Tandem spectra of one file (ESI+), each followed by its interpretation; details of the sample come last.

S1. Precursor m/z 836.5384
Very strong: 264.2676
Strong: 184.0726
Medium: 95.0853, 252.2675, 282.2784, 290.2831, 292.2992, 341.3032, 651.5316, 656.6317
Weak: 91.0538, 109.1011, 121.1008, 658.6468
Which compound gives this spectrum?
Probably PS 40:6, C46H78NO10P, as [M+H]+. Eluted at 62.9 min.

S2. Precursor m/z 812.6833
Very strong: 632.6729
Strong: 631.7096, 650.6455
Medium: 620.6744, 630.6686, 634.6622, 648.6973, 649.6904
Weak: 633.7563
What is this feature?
Ion formula probably C48H92NO8+. What was isolated is the M+2 isotope of that ion. Eluted at 63.0 min.

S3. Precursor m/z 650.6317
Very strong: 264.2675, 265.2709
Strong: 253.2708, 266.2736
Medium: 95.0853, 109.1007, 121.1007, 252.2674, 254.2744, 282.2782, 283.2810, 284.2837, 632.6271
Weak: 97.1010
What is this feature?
Reads as inorganic or metal-containing ion. This scan alone may not settle the call. Eluted at 63.1 min.

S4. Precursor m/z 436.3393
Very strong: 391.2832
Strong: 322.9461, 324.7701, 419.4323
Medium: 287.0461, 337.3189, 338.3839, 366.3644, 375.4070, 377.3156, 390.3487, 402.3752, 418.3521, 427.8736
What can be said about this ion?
Mass differences fit C2H7N to 391.2832. Ion formula probably C26H46NO4+. Eluted at 63.2 min.

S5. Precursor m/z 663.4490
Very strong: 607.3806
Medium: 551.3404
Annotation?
Ion formula C42H64O4P+; adduct and structure open. This scan alone may not settle the call. Much of the strong signal is not assigned to this ion. Eluted at 63.2 min.

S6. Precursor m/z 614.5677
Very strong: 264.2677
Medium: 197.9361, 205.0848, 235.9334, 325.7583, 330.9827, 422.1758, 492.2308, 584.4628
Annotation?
Ion formula probably C37H76NO5+. Eluted at 63.2 min.

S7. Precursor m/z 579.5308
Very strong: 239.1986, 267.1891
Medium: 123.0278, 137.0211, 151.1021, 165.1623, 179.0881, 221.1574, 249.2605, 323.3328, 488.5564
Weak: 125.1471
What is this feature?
Ion formula C37H71O4+; adduct and structure open. This scan alone may not settle the call. Eluted at 63.3 min.

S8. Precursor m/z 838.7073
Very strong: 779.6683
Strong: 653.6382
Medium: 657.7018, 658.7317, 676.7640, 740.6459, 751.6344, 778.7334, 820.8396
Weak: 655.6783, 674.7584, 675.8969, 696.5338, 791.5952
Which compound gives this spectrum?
Ion formula C50H96NO8+; adduct and structure open. This scan alone may not settle the call. Eluted at 63.3 min.

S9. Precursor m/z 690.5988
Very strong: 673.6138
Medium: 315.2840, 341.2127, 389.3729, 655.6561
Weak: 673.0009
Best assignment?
Ion formula probably C43H80NO5+. This scan alone may not settle the call. Much of the strong signal is not assigned to this ion. Eluted at 63.3 min.

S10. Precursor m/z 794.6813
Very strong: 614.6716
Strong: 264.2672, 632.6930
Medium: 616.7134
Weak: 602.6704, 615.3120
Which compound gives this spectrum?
Tentatively the lipid HexCer 42:1;O2 (C48H93NO8, [M+H-H2O]+). Eluted at 63.3 min.

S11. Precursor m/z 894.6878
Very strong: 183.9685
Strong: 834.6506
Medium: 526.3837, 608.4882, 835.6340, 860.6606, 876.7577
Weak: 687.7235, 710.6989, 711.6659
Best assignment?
Ion formula probably C52H97NO8P+. This scan alone may not settle the call. Much of the strong signal is not assigned to this ion. Eluted at 63.3 min.

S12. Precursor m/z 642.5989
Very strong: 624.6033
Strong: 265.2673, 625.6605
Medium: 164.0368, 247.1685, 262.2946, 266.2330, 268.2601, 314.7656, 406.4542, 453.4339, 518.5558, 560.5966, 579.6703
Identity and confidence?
Ion formula probably C39H80NO5+. Eluted at 63.3 min.

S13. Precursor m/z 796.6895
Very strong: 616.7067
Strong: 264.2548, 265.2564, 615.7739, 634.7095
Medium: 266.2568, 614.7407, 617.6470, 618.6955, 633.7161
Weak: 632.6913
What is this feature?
Ion formula probably C48H92NO7+. What was isolated is the M+2 isotope of that ion. Eluted at 63.4 min.

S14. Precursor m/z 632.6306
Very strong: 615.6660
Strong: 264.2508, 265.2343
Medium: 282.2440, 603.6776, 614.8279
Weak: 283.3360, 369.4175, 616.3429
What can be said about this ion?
Ion formula C42H82NO2+; adduct and structure open. This scan alone may not settle the call. Much of the strong signal is not assigned to this ion. Eluted at 63.4 min.

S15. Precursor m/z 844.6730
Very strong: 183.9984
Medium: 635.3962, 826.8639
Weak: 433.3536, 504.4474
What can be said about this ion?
Ion formula C48H95NO8P+; adduct and structure open. This scan alone may not settle the call. Eluted at 63.4 min.

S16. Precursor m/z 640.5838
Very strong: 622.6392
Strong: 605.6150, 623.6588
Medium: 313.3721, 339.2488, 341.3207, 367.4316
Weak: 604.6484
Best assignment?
Ion formula probably C39H78NO5+. Much of the strong signal is not assigned to this ion. Eluted at 63.5 min.

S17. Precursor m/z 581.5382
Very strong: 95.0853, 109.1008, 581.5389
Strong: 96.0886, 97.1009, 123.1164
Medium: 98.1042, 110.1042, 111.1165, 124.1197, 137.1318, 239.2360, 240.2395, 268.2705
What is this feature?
Small ions: 137.1318 C10H17+, 123.1164 C9H15+, 111.1165 C8H15+, 109.1008 C8H13+, 97.1009 C7H13+, 95.0853 C7H11+. Eluted at 63.5 min.

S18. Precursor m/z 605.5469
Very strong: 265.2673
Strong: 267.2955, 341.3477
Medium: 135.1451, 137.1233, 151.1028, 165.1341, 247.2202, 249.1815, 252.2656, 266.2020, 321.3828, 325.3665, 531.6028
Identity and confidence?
Ion formula C39H73O4+; adduct and structure open. This scan alone may not settle the call. Eluted at 63.5 min.

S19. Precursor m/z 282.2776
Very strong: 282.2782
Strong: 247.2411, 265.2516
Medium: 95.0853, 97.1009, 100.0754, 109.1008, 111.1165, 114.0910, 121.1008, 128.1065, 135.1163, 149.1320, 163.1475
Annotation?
Mass differences fit NH3 to 265.2516, H2O + NH3 to 247.2411. Tentatively the lipid FA 18:1 amide (C18H35NO, [M+H]+). Eluted at 63.6 min.

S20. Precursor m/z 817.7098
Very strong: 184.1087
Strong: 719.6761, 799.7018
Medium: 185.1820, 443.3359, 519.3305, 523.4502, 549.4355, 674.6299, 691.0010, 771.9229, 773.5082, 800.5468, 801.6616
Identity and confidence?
Mass differences fit H2O to 799.7018. Ion formula probably C47H98N2O6P+. This scan alone may not settle the call. Eluted at 63.7 min.

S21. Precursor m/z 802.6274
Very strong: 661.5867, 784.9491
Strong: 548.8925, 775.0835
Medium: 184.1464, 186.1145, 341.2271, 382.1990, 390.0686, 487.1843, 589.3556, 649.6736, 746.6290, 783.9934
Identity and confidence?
Ion formula probably C45H89NO8P+. This scan alone may not settle the call. Eluted at 63.7 min.

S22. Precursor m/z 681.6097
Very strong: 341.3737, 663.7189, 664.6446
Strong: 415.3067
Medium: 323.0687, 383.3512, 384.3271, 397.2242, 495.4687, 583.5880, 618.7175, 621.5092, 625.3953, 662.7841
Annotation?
Ion formula probably C41H81N2O5+. This scan alone may not settle the call. Much of the strong signal is not assigned to this ion. Eluted at 63.7 min.

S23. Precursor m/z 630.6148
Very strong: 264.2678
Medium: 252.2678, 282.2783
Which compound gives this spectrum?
Tentatively the lipid Cer 42:2;O2 (C42H81NO3, [M+H-H2O]+). Eluted at 63.7 min.

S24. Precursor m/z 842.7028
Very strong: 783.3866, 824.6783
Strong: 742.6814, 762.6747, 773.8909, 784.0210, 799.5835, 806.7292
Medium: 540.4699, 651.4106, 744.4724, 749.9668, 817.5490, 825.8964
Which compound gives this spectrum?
Ion formula probably C49H96NO9+. Another ion of the same compound would help confirm this. Eluted at 63.7 min.

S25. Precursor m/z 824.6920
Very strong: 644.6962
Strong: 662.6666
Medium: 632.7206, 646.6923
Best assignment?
Ion formula C49H94NO8+; adduct and structure open. This scan alone may not settle the call. Eluted at 63.8 min.

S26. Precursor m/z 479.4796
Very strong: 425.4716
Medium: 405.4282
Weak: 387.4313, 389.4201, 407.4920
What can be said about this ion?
Ion formula probably C32H63O2+. Another ion of the same compound would help confirm this. Eluted at 63.8 min.

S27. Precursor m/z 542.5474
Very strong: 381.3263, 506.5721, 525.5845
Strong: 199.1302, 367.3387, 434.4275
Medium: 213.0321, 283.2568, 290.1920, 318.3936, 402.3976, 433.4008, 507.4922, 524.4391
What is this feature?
Ion formula probably C34H72NO3+. Much of the strong signal is not assigned to this ion. Eluted at 63.8 min.

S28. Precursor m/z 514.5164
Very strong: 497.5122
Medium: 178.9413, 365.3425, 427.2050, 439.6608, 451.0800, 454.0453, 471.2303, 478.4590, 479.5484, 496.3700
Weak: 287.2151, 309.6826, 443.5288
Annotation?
Ion formula probably C32H68NO3+. This scan alone may not settle the call. Eluted at 63.8 min.

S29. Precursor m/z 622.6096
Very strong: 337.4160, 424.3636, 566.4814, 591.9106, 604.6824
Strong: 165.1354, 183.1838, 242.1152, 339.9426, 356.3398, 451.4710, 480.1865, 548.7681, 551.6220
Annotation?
Ion formula probably C40H80NO3+. This scan alone may not settle the call. Much of the strong signal is not assigned to this ion. Eluted at 63.8 min.

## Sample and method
Source: Mus musculus
MS platform: LTQ Orbitrap Velos
Study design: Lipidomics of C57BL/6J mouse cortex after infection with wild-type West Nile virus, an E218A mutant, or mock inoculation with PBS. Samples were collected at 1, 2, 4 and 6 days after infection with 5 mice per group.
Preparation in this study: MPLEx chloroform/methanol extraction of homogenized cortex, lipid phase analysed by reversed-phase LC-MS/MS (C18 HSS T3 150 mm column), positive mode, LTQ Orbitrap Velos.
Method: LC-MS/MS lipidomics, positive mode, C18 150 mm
Material: brain cortex
Time: 2 days
Strain: C57BL/6J
Extract: MPLEx chloroform/methanol, lipid phase
Treatment: West Nile virus E218A mutant
Title: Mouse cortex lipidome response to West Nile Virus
Keywords: omics, lipidomics, WNV
MassIVE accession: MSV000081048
